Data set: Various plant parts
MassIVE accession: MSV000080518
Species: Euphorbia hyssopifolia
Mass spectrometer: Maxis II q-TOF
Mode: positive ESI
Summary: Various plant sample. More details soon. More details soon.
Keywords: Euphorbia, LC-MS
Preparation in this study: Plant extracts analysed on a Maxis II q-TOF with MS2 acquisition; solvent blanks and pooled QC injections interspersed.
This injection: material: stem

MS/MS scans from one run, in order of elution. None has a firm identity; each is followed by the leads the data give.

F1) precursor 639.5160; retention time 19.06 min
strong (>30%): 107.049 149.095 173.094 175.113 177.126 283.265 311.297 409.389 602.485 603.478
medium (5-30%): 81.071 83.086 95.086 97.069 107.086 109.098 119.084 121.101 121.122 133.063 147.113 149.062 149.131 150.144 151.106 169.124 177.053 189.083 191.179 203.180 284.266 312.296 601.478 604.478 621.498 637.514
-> Mass differences fit H2O + NH3 to 604.478. Fragments with one fitting formula: 169.124 C10H17O2+, 151.106 C5H15N2O3+, 83.086 C6H11+, 81.071 C6H9+. Formula: undetermined. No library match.

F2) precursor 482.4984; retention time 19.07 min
strong (>30%): 183.175 [C12H23O+] 211.206 [C14H27O+] 465.467 [C31H61O2+] 466.470
medium (5-30%): 95.086 [C7H11+] 109.102 [C8H13+] 184.178 212.209 447.456 [C31H59O+] 449.472 467.473
weak (<5%): 83.087 85.102 97.102 111.117 123.117 137.133 155.143 239.237 448.459 450.475
-> Likely formula C31H60O2 ([M+NH4]+, ion C31H64NO2+). Estimated probability 0.88.

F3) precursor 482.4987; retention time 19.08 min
strong (>30%): 183.175 [C12H23O+] 211.206 [C14H27O+] 465.467 [C31H61O2+] 466.470
medium (5-30%): 447.456 [C31H59O+] 449.472 467.473
weak (<5%): 85.102 95.086 [C7H11+] 97.101 109.102 [C8H13+] 111.117 123.118 155.143 [C10H19O+] 184.179 212.209 239.237 409.382 448.458 450.476
-> Likely formula C31H60O2 ([M+NH4]+, ion C31H64NO2+). Estimated probability 0.88.

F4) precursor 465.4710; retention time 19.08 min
strong (>30%): 183.175 [C12H23O+] 211.205 [C14H27O+] 449.471 465.465 [precursor]
medium (5-30%): 81.070 [C6H9+] 85.101 [C6H13+] 95.085 [C7H11+] 97.101 [C7H13+] 109.102 [C8H13+] 111.117 [C8H15+] 123.119 125.130 137.134 [C10H17+] 149.133 155.144 [C10H19O+] 165.163 [C12H21+] 175.112 184.178 191.182 205.196 [C15H25+] 212.208 219.210 [C16H27+] 239.236 [C16H31O+] 409.380 431.460 433.300 447.455 [C31H59O+] 450.475
weak (<5%): 83.087 [C6H11+] 99.124 151.148 177.165 203.181 [C15H23+] 267.271 273.260 448.455
-> Ion formula C31H61O2+; adduct and structure open. Estimated probability 0.94.

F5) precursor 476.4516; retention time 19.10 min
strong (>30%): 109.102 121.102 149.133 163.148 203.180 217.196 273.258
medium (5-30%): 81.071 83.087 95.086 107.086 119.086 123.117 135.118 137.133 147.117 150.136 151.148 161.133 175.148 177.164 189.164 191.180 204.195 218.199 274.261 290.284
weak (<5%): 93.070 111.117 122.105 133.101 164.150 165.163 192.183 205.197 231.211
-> Fragments with one fitting formula: 135.118 C10H15+, 107.086 C8H11+, 83.087 C6H11+, 81.071 C6H9+. Candidate ion formulas, none certain: C31H58NO2+ 0.33. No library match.

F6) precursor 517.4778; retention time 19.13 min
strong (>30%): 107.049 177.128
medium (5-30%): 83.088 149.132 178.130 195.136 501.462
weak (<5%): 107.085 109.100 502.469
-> Candidate ion formulas, none certain: C31H65O5+ 0.11. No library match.

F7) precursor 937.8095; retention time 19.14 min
strong (>30%): 409.384 [C30H49+] 410.387
medium (5-30%): 177.164 [C13H21+] 191.179 [C14H23+] 205.196 [C15H25+] 219.210 [C16H27+]
weak (<5%): 149.133 203.179 217.195 231.210 411.390 469.404
-> Tentative composition C64H105O4+. Estimated probability 0.53.
Structure candidates for C32H52O2 [2M+H]+, most likely first: CC(=O)OC1CCC2(C)C(CCC3(C)C2CC=C2C4C(C)C(C)CCC4(C)CCC23C)C1(C)C (0.09); beta-amyrin acetate, CC(=O)OC1CCC2(C)C(CCC3(C)C2CC=C2C4CC(C)(C)CCC4(C)CCC23C)C1(C)C (0.06); other (0.85)

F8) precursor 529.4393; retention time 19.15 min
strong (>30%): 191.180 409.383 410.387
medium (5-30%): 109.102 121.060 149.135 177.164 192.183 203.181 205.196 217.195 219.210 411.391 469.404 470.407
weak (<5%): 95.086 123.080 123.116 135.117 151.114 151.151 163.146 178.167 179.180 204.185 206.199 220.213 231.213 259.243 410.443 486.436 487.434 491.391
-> Candidate ion formulas, none certain: C33H57N2O3+ 0.17. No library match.
